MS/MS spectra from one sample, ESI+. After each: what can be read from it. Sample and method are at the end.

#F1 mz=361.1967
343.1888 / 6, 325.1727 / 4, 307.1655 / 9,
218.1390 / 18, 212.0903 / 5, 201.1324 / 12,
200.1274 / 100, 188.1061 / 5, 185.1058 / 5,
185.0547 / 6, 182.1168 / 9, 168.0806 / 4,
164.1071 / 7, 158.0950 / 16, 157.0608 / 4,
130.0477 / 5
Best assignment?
Ion C16H29N2O7+, likely [M+H]+ of C16H28N2O7; structure open. Confidence 0.71. Retention time: 79 s.
Fragment ions: 307.1655: C16H23N2O4+ loss of 3 H2O; 218.1390: C10H20NO4+; 212.0903: C10H14NO4+; 200.1274: C10H18NO3+; 188.1061: C12H14NO+; 185.0547: C7H9N2O4+; 182.1168: C10H16NO2+; 168.0806: C12H10N+; 164.1071: C10H14NO+; 158.0950: C11H12N+; 157.0608: C6H9N2O3+

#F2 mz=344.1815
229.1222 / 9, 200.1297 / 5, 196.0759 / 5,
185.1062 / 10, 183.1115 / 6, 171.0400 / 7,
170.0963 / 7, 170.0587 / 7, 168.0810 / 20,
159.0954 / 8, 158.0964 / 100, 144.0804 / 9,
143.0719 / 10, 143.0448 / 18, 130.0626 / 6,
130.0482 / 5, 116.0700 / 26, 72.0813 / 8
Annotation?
Ion formula probably C15H26N3O6+. This spectrum alone may not be enough to confirm it. Confidence 0.55. Retention time: 81 s.
Fragment ions: 196.0759: C13H10NO+; 185.1062: C12H13N2+; 183.1115: C9H15N2O2+; 171.0400: C6H7N2O4+; 170.0963: C12H12N+; 170.0587: C11H8NO+; 168.0810: C12H10N+; 158.0964: C11H12N+; 144.0804: C10H10N+; 143.0719: C10H9N+•; 143.0448: C5H7N2O3+; 116.0700: C5H10NO2+; 72.0813: C4H10N+

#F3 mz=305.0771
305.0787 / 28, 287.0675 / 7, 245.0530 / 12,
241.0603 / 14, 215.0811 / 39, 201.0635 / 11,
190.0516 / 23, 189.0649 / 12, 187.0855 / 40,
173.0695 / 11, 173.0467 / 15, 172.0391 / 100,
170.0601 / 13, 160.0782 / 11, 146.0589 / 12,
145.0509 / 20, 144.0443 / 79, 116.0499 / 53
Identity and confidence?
Tentatively 2-(2-oxo-1,2-dihydroquinoline-4-carboxamido)succinic acid, O=C(O)CC(NC(=O)c1cc(O)nc2ccccc12)C(=O)O or a related isomer (C14H12N2O6, [M+H]+). Confidence 0.50. Retention time: 85 s.
Chance of each structure for C14H12N2O6 [M+H]+: 2-(2-oxo-1,2-dihydroquinoline-4-carboxamido)succinic acid, O=C(O)CC(NC(=O)c1cc(O)nc2ccccc12)C(=O)O, p=0.30; something else, p=0.70
Fragment ions: 305.0787: C14H13N2O6+ precursor; 241.0603: C13H9N2O3+ loss of CH2O2 + H2O; 215.0811: C12H11N2O2+ loss of C2H2O4; 189.0649: C10H9N2O2+; 187.0855: C11H11N2O+; 173.0467: C10H7NO2+•; 172.0391: C10H6NO2+; 170.0601: C11H8NO+; 146.0589: C9H8NO+; 145.0509: C9H7NO+•; 144.0443: C9H6NO+; 116.0499: C8H6N+

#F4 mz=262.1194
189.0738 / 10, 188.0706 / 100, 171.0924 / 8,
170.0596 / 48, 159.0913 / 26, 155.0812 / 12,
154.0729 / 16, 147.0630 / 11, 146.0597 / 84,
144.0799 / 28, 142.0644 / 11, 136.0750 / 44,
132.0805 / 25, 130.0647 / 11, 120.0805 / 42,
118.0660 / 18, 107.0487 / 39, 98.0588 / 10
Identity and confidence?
[M+H]+ of C13H15N3O3; probably Glycyl-tryptophan, NCC(=O)NC(Cc1c[nH]c2ccccc12)C(=O)O or a near isomer. Class: Carboxylic acids and derivatives. Confidence 0.72. Retention time: 94 s.
Chance of each structure for C13H15N3O3 [M+H]+: Glycyl-tryptophan, NCC(=O)NC(Cc1c[nH]c2ccccc12)C(=O)O, p=0.72; something else, p=0.28
Fragment ions: 188.0706: C11H10NO2+ loss of C2H6N2O; 170.0596: C11H8NO+ loss of C2H8N2O2; 159.0913: C10H11N2+; 155.0812: C7H11N2O2+; 154.0729: C7H10N2O2+•; 146.0597: C9H8NO+; 144.0799: C10H10N+; 142.0644: C10H8N+; 136.0750: C8H10NO+; 132.0805: C9H10N+; 130.0647: C9H8N+; 120.0805: C8H10N+; 107.0487: C7H7O+; 98.0588: C5H8NO+

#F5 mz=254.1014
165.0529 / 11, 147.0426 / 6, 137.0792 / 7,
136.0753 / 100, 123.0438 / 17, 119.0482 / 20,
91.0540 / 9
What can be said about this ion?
[M+H]+ of C12H15NO5; best candidate, uncertain: N-Lactoyl-tyrosine (N-Lac-Tyr), CC(O)C(=O)NC(Cc1ccc(O)cc1)C(=O)O. Class: Carboxylic acids and derivatives. Confidence 0.67. Retention time: 94 s.
Chance of each structure for C12H15NO5 [M+H]+: N-Lactoyl-tyrosine (N-Lac-Tyr), CC(O)C(=O)NC(Cc1ccc(O)cc1)C(=O)O, p=0.67; something else, p=0.33
Fragment ions: 136.0753: C8H10NO+; 123.0438: C7H7O2+; 119.0482: C8H7O+; 91.0540: C7H7+

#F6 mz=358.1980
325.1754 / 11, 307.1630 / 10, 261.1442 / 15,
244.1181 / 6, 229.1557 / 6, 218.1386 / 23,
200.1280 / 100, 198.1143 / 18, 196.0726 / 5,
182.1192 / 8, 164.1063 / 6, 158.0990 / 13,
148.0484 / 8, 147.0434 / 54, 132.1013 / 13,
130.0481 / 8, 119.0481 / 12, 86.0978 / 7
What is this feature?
Small ions: 164.1063 C10H14NO+, 132.1013 C6H14NO2+. Retention time: 97 s.

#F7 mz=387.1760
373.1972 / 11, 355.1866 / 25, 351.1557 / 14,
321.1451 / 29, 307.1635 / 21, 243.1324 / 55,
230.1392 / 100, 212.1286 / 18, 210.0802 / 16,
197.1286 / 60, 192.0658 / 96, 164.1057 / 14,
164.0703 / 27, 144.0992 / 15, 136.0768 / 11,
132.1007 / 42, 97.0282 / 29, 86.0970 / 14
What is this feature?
Losses from the precursor: 2 H2O to 351.1557. Small ions: 97.0282 C5H5O2+. Retention time: 104 s.

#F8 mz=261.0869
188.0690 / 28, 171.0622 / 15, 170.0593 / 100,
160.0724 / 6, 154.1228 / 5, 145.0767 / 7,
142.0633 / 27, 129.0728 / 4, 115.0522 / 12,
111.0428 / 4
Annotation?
Ranked ion formulas (unconfirmed): C13H13N2O4+ 0.38. Retention time: 108 s.

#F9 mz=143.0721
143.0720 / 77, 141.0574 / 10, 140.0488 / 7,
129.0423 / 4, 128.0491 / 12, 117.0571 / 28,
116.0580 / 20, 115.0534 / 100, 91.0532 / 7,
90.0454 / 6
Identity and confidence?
Small ions: 128.0491 C9H6N+, 115.0534 C9H7+. Retention time: 113 s.

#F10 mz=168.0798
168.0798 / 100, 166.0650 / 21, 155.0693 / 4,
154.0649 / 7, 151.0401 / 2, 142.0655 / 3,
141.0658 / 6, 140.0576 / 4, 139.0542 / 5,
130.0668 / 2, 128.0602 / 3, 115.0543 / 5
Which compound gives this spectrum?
The ion is C12H10N+. Possibly formed in the source. Retention time: 113 s.

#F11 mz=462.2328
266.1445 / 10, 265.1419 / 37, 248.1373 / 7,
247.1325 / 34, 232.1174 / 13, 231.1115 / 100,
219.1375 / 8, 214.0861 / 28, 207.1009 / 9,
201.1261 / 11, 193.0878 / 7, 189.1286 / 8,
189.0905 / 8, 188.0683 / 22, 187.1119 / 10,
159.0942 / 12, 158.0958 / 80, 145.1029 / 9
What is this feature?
Small ions: 158.0958 C11H12N+. Retention time: 119 s.

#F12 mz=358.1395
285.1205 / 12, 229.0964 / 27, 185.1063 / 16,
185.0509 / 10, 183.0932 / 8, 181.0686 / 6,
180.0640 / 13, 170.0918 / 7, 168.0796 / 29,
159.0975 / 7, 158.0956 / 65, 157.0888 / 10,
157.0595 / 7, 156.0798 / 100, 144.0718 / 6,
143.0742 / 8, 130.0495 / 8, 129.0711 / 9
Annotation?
Losses from the precursor: C5H7NO3 to 229.0964. Small ions: 170.0918 C7H12N3O2+, 158.0956 C11H12N+, 156.0798 C11H10N+, 130.0495 C5H8NO3+. Retention time: 152 s.

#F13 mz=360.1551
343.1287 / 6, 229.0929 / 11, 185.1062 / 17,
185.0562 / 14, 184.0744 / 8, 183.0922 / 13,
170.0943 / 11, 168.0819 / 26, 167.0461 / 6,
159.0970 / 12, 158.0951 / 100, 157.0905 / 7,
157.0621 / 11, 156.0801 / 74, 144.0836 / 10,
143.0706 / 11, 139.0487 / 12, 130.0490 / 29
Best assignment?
Small ions: 156.0801 C11H10N+, 143.0706 C7H11O3+, 130.0490 C5H8NO3+. Retention time: 154 s.

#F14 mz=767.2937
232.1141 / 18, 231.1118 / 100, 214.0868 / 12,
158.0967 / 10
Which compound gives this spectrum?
Ion formula probably C40H49Cl2N4O7+. Confidence 0.65. Retention time: 160 s.
Fragment ions: 231.1118: C13H15N2O2+; 214.0868: C7H18Cl2N3+; 158.0967: C11H12N+

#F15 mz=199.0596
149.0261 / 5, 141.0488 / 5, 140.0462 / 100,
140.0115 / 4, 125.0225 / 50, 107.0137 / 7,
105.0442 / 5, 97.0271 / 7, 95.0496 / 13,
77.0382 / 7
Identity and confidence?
Likely Syringic acid, COc1cc(C(=O)O)cc(OC)c1O (C9H10O5, [M+H]+). Class: Benzene and substituted derivatives. Confidence 0.73. Retention time: 162 s.
Chance of each structure for C9H10O5 [M+H]+: Syringic acid, COc1cc(C(=O)O)cc(OC)c1O, p=0.73; something else, p=0.27
Fragment ions: 140.0462: C7H8O3+•; 125.0225: C6H5O3+ loss of C3H6O2; 95.0496: C6H7O+; 77.0382: C6H5+ phenyl

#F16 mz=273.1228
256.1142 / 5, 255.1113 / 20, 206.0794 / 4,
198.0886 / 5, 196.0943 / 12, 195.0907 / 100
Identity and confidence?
[M+H]+ of C15H16N2O3; best candidate, uncertain: 4-(9H-Pyrido[3,4-b]indol-1-yl)-1,2,4-butanetriol, OCC(O)CC(O)c1nccc2c1[nH]c1ccccc12. Class: Harmala alkaloids. Confidence 0.55. Retention time: 168 s.
Chance of each structure for C15H16N2O3 [M+H]+: 4-(9H-Pyrido[3,4-b]indol-1-yl)-1,2,4-butanetriol, OCC(O)CC(O)c1nccc2c1[nH]c1ccccc12, p=0.55; Cc1cnc(C(O)C(O)CO)c2[nH]c3ccccc3c12 (in silico), p=0.03; something else, p=0.42
Fragment ions: 255.1113: C15H15N2O2+ loss of H2O; 195.0907: C13H11N2+ loss of C2H6O3

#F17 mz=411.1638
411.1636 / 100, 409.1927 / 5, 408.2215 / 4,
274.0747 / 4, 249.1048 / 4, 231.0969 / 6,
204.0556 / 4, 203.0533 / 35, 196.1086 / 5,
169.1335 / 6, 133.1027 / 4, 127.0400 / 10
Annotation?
Ion formula probably C18H28NaO9+. A better scan would help confirm this. Retention time: 169 s.

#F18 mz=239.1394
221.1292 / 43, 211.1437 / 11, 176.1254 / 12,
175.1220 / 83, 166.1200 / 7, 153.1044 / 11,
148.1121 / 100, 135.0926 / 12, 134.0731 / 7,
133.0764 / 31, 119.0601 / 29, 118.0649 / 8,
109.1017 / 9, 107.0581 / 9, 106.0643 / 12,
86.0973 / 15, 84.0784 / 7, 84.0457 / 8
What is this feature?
Ion C12H19N2O3+, likely [M+H]+ of C12H18N2O3; structure open. Confidence 0.78. Retention time: 174 s.
Fragment ions: 211.1437: C11H19N2O2+ loss of CO; 175.1220: C11H15N2+ loss of CH2O2 + H2O; 148.1121: C10H14N+ loss of C2H5NO3; 133.0764: C8H9N2+; 119.0601: C7H7N2+; 118.0649: C8H8N+; 109.1017: C8H13+; 106.0643: C7H8N+

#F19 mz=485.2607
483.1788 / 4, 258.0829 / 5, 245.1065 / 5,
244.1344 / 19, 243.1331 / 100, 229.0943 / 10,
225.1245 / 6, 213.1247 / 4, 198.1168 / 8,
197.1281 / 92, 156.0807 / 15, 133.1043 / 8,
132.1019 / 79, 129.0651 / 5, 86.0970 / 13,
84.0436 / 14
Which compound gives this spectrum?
Ion formula probably C22H37N4O8+. Confidence 0.90. Retention time: 176 s.
Fragment ions: 245.1065: C17H13N2+; 243.1331: C11H19N2O4+; 229.0943: C10H15NO5+•; 197.1281: C10H17N2O2+; 156.0807: C11H10N+; 132.1019: C6H14NO2+; 129.0651: C5H9N2O2+; 86.0970: C5H12N+; 84.0436: C4H6NO+

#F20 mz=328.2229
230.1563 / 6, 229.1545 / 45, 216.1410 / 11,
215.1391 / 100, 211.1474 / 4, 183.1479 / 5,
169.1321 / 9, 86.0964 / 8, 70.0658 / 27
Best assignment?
Tentatively CCC(C)C(NC(=O)C1CCCN1C(=O)C(N)C(C)C)C(=O)O or a related isomer (C16H29N3O4, [M+H]+). Confidence 0.53. Retention time: 179 s.
Chance of each structure for C16H29N3O4 [M+H]+: Ile-Pro-Val, CCC(C)C(N)C(=O)N1CCCC1C(=O)NC(C(=O)O)C(C)C, p=0.29; Leu-Pro-Val, CC(C)CC(N)C(=O)N1CCCC1C(=O)NC(C(=O)O)C(C)C, p=0.10; CCC(C)C(NC(=O)C1CCCN1C(=O)C(N)C(C)C)C(=O)O, p=0.03; something else, p=0.58
Fragment ions: 229.1545: C11H21N2O3+ loss of C5H9NO; 215.1391: C10H19N2O3+; 183.1479: C10H19N2O+; 86.0964: C5H12N+; 70.0658: C4H8N+

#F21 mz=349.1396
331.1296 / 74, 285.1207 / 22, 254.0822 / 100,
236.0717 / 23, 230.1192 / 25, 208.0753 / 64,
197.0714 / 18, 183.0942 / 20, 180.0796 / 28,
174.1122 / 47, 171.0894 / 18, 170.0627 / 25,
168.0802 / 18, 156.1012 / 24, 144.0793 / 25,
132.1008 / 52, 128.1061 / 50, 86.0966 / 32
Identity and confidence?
Ion C17H21N2O6+, likely [M+H]+ of C17H20N2O6; structure open. Confidence 0.71. Retention time: 180 s.
Fragment ions: 285.1207: C13H19NO6+•; 208.0753: C14H10NO+; 197.0714: C12H9N2O+; 180.0796: C13H10N+; 174.1122: C8H16NO3+; 168.0802: C12H10N+; 156.1012: C8H14NO2+; 132.1008: C6H14NO2+; 128.1061: C7H14NO+; 86.0966: C5H12N+

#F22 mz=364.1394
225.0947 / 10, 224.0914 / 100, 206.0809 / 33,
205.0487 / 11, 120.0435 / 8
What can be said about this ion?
Ion formula probably C18H22NO7+. Confidence 0.73. Retention time: 182 s.
Fragment ions: 224.0914: C11H14NO4+; 206.0809: C11H12NO3+; 205.0487: C11H9O4+; 120.0435: C7H6NO+

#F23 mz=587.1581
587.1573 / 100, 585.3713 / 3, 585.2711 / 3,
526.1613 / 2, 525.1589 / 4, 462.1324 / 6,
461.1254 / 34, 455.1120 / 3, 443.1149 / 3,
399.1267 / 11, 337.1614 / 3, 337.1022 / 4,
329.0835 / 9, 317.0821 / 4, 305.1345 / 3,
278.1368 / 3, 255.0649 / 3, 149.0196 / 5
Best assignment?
Tentatively Cc1occc(=O)c1OC1OC(COC(=O)CC(C)(O)CC(=O)O)C(O)C(O)C1OC1OCC(O)(CO)C1O or a related isomer (C23H32O16, [M+Na]+). Confidence 0.63. Retention time: 188 s.
Chance of each structure for C23H32O16 [M+Na]+: Cc1occc(=O)c1OC1OC(COC(=O)CC(C)(O)CC(=O)O)C(O)C(O)C1OC1OCC(O)(CO)C1O, p=0.63; something else, p=0.37
Fragment ions: 587.1573: C23H32NaO16+ precursor; 462.1324: C17H27NaO13+•; 461.1254: C17H26NaO13+; 443.1149: C17H24NaO12+; 337.1614: C16H26NaO6+; 329.0835: C12H18NaO9+; 305.1345: C15H22NaO5+; 255.0649: C15H11O4+; 149.0196: C6H6NaO3+

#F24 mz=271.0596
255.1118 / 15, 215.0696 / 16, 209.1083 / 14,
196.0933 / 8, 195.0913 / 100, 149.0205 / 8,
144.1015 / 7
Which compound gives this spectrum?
Ion formula probably C15H11O5+. Another ion of the same compound would help confirm this. Much of the strong signal is not assigned to this ion. Retention time: 188 s.

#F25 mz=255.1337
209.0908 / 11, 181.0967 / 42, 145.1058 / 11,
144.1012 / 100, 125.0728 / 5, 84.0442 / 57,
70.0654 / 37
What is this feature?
[M+H]+ of C12H18N2O4; probably CCOC(=O)C1CCCN1C(=O)C1CCC(=O)N1 or a near isomer. Class: Carboxylic acids and derivatives. Confidence 0.71. Retention time: 189 s.
Chance of each structure for C12H18N2O4 [M+H]+: CCOC(=O)C1CCCN1C(=O)C1CCC(=O)N1, p=0.71; something else, p=0.29
Fragment ions: 209.0908: C10H13N2O3+ loss of C2H6O; 181.0967: C9H13N2O2+ loss of C3H6O2; 144.1012: C7H14NO2+; 84.0442: C4H6NO+; 70.0654: C4H8N+

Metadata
Source given for the study: food metagenome
MS platform: maXis
Preparation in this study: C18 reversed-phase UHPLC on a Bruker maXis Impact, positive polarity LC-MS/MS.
Setting: food
Material: extra firm tofu, fried with multiple ingredients
Method: maXis Impact C18 RP-UHPLC positive mode
Study: GFOP CMI workshop test data
Repository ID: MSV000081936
